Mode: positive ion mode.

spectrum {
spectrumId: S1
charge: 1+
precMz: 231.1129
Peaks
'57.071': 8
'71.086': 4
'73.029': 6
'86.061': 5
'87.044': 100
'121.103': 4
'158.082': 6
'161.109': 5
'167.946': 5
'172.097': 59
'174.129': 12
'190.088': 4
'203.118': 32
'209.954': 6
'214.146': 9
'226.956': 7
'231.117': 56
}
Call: Neutral losses: CO to 203.118. By mass alone: 87.044 C4H7O2+, 73.029 C3H5O2+, 57.071 C4H9+. Formula: undetermined. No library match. RT 4.3 min.

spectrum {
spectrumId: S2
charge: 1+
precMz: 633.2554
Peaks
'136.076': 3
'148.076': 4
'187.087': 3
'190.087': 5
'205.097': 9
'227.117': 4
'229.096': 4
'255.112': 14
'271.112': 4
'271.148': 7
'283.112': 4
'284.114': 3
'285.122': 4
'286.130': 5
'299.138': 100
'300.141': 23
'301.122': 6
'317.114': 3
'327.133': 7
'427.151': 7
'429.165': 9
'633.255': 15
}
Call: Ion formula probably C33H37N4O9+. Estimated probability 0.66. RT 4.3 min.
Peak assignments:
190.087 C11H12NO2+
205.097 C11H13N2O2+
255.112 C15H15N2O2+
271.148 C21H19+
283.112 C21H15O+
299.138 C17H19N2O3+
301.122 C21H17O2+
327.133 C18H19N2O4+
427.151 C22H23N2O7+
429.165 C22H25N2O7+
633.255 C33H37N4O9+ (precursor)

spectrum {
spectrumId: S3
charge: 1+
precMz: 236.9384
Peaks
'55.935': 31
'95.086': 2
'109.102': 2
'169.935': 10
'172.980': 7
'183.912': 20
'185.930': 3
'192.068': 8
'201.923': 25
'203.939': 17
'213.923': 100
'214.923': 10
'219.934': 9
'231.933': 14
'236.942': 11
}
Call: Reads as inorganic or metal-containing ion. Estimated probability 0.80. RT 4.3 min.

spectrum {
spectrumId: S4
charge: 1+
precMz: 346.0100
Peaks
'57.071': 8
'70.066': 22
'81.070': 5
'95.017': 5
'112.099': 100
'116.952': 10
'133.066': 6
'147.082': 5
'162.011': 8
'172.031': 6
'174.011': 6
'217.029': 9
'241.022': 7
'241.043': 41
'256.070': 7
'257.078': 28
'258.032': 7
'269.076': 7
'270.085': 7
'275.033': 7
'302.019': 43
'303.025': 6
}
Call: Likely iron adduct ion: FeC10H14N2O8+. This scan alone may not settle the call. Estimated probability 0.69. RT 4.3 min.

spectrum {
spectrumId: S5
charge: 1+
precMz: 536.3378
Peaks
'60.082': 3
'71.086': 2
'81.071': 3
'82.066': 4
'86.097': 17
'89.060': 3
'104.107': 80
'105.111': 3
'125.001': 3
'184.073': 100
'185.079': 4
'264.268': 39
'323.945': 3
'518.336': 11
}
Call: Tentatively the lipid LPC 18:2;O (C26H50NO8P, [M+H]+). Estimated probability 0.92. RT 4.4 min.
Peak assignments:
86.097 C5H12N+
104.107 C5H14NO+
184.073 C5H15NO4P+
264.268 C18H34N+

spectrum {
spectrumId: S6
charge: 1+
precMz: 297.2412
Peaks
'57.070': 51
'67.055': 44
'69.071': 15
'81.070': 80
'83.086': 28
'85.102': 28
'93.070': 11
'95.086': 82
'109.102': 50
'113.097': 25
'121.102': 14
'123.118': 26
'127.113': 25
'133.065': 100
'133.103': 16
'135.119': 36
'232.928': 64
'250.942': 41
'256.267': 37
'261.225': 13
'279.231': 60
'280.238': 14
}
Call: The ion is C18H33O3+. This scan alone may not settle the call. Estimated probability 0.96. RT 4.4 min.
Peak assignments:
57.070 C4H9+
67.055 C5H7+
69.071 C5H9+
81.070 C6H9+
83.086 C6H11+
85.102 C6H13+
93.070 C7H9+
95.086 C7H11+
121.102 C9H13+
133.065 C9H9O+
279.231 C18H31O2+

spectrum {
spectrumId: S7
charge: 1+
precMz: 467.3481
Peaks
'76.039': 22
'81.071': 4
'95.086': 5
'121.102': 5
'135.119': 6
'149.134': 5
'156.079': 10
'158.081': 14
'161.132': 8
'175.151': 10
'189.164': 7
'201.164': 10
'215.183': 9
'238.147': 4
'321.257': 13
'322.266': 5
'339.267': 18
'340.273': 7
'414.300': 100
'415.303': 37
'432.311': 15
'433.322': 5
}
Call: [M+NH4]+ of C26H43NO5; probably Glycoursodeoxycholic acid, CC(CCC(=O)NCC(=O)O)C1CCC2C3C(O)CC4CC(O)CCC4(C)C3CCC12C or a near isomer. Class: Steroids and steroid derivatives. Estimated probability 0.83. RT 4.4 min.
Peak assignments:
76.039 C2H6NO2+
81.071 C6H9+
95.086 C7H11+
158.081 C7H12NO3+
161.132 C12H17+
189.164 C14H21+
201.164 C15H21+
321.257 C24H33+
339.267 C24H35O+
414.300 C26H40NO3+
432.311 C26H42NO4+

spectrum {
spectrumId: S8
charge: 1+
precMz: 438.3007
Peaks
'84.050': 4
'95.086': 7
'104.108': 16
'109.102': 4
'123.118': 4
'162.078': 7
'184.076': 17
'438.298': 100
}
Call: By mass alone: 123.118 C9H15+, 109.102 C8H13+, 95.086 C7H11+. Formula: undetermined. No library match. RT 4.4 min.

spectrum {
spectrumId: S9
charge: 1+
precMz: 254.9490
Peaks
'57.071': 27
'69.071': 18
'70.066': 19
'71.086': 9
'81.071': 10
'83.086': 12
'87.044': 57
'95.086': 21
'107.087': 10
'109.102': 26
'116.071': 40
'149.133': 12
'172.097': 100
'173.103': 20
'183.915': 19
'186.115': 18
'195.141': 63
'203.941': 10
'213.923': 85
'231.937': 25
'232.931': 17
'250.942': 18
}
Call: Reads as inorganic or metal-containing ion. This scan alone may not settle the call. Estimated probability 0.78. RT 4.4 min.

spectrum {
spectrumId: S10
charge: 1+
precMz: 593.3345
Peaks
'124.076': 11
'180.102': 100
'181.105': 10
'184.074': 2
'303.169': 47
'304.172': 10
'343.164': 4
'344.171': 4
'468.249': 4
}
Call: Tentatively Urobilinogen, CCC1=C(C)C(Cc2[nH]c(Cc3[nH]c(CC4NC(=O)C(C)=C4CC)c(C)c3CCC(=O)O)c(CCC(=O)O)c2C)NC1=O (C33H44N4O6, [M+H]+). Class: Tetrapyrroles and derivatives. Estimated probability 0.65. RT 4.4 min.
Peak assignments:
124.076 C7H10NO+
180.102 C10H14NO2+
303.169 C17H23N2O3+
Ranked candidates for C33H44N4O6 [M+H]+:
Urobilinogen, CCC1=C(C)C(Cc2[nH]c(Cc3[nH]c(CC4NC(=O)C(C)=C4CC)c(C)c3CCC(=O)O)c(CCC(=O)O)c2C)NC1=O (65%)
CCC1=C(C)C(Cc2[nH]c(Cc3[nH]c(CC4NC(=O)C(CC)=C4C)c(C)c3CCC(=O)O)c(CCC(=O)O)c2C)NC1=O (6%)
not listed (29%)

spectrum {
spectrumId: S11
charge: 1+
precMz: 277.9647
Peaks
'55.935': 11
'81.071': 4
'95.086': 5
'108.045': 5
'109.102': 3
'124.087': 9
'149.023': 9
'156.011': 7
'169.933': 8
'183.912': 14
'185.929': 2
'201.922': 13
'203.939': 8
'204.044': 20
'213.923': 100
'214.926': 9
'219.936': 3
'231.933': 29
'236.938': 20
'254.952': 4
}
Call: Reads as inorganic or metal-containing ion. Estimated probability 0.80. RT 4.4 min.

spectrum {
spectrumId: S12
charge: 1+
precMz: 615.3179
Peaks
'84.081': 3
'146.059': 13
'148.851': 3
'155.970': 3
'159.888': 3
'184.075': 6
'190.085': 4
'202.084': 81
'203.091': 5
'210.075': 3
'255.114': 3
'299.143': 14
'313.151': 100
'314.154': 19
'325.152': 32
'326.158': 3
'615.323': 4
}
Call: [M+Na]+ of C33H44N4O6, probably Urobilinogen, CCC1=C(C)C(Cc2[nH]c(Cc3[nH]c(CC4NC(=O)C(C)=C4CC)c(C)c3CCC(=O)O)c(CCC(=O)O)c2C)NC1=O. Class: Tetrapyrroles and derivatives. Estimated probability 0.72. RT 4.4 min.
Peak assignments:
146.059 C9H8NO+
184.075 C12H10NO+
202.084 C10H13NNaO2+
299.143 C22H19O+
Ranked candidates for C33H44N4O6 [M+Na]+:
Urobilinogen, CCC1=C(C)C(Cc2[nH]c(Cc3[nH]c(CC4NC(=O)C(C)=C4CC)c(C)c3CCC(=O)O)c(CCC(=O)O)c2C)NC1=O (72%)
CCC1=C(C)C(Cc2[nH]c(Cc3[nH]c(CC4NC(=O)C(CC)=C4C)c(C)c3CCC(=O)O)c(CCC(=O)O)c2C)NC1=O (8%)
not listed (20%)

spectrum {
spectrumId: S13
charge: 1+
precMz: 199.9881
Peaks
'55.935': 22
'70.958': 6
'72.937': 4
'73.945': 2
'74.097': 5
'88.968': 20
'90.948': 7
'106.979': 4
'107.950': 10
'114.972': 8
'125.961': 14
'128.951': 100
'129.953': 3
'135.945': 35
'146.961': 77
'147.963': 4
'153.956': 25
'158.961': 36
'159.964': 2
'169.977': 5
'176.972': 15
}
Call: Reads as inorganic or metal-containing ion. Estimated probability 0.80. RT 4.5 min.

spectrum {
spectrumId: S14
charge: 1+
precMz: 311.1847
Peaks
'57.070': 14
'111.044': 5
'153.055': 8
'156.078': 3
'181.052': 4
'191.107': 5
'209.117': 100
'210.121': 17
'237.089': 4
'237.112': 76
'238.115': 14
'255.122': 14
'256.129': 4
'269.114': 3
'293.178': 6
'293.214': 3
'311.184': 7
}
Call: Likely formula C17H26O5 ([M+H]+, ion C17H27O5+). Estimated probability 0.81. RT 4.5 min.
Peak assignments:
57.070 C4H9+
111.044 C6H7O2+
153.055 C8H9O3+
191.107 C12H15O2+
209.117 C12H17O3+
237.112 C13H17O4+
255.122 C13H19O5+
311.184 C17H27O5+ (precursor)

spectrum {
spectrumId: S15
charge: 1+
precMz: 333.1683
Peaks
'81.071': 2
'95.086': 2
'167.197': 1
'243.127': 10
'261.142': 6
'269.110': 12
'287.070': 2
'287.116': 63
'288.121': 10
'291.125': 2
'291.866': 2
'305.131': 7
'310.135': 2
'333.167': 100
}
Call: Ion formula probably C17H26NaO5+. Another ion of the same compound would help confirm this. RT 4.5 min.

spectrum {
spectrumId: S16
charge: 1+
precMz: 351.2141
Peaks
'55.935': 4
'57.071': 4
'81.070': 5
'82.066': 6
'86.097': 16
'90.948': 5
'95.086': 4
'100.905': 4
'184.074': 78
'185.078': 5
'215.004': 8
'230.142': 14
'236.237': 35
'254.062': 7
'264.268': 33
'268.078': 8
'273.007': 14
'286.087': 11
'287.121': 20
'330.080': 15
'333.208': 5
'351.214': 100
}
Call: By mass alone: 95.086 C7H11+, 82.066 C5H8N+, 81.070 C6H9+, 57.071 C4H9+. Formula: undetermined. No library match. RT 4.5 min.

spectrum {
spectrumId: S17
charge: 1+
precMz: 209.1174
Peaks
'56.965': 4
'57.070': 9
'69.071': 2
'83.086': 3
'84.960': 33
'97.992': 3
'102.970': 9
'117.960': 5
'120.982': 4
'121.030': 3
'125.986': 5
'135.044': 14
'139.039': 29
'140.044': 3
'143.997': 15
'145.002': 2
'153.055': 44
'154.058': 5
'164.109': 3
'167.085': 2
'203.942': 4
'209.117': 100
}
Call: Ion formula probably C12H17O3+. May be an in-source fragment. Estimated probability 0.88. RT 4.5 min.
Peak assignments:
57.070 C4H9+
69.071 C5H9+
83.086 C6H11+
135.044 C8H7O2+
139.039 C7H7O3+
153.055 C8H9O3+
209.117 C12H17O3+ (precursor)

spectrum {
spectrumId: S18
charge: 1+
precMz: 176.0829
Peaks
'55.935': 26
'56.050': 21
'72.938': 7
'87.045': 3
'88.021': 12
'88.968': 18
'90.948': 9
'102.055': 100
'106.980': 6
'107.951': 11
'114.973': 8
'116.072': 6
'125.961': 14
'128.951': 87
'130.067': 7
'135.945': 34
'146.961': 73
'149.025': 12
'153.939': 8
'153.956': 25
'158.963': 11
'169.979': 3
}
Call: Likely calcium adduct ion: CaC5H16N2O2+. Estimated probability 0.56. RT 4.5 min.

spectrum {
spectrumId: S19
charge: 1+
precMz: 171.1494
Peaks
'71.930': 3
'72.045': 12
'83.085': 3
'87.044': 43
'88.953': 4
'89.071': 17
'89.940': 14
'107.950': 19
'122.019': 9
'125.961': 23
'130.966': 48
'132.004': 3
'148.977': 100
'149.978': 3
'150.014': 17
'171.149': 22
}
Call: Ion formula probably C9H19N2O+. Much of the strong signal is not assigned to this ion. RT 4.5 min.

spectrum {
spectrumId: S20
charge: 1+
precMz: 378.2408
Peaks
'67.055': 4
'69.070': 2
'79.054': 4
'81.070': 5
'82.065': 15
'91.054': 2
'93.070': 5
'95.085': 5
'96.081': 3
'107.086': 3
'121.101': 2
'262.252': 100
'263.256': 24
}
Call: The ion is C18H37NO5P+. RT 4.5 min.

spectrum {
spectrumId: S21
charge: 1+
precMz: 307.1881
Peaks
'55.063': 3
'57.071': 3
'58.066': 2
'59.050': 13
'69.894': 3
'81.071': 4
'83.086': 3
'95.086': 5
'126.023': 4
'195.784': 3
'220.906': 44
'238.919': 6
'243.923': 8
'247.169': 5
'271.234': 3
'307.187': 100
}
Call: By mass alone: 95.086 C7H11+, 81.071 C6H9+, 59.050 C3H7O+, 58.066 C3H8N+, 57.071 C4H9+. Formula: undetermined. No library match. RT 4.5 min.

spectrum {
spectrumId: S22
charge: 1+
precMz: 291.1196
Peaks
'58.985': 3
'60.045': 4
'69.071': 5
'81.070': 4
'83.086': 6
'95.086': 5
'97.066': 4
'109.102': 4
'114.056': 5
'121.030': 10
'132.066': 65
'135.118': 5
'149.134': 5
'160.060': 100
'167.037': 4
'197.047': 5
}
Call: The ion is C14H20NaO5+. Another ion of the same compound would help confirm this. Much of the strong signal is not assigned to this ion. RT 4.5 min.

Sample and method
Organism: Homo sapiens
Acquired on: Q Exactive
Preparation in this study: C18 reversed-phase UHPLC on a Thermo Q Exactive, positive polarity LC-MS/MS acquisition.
Material: blood plasma
Method: C18 RP-UHPLC, positive mode, Q Exactive
Title: ONR HumanStudy
Tags: Sleep
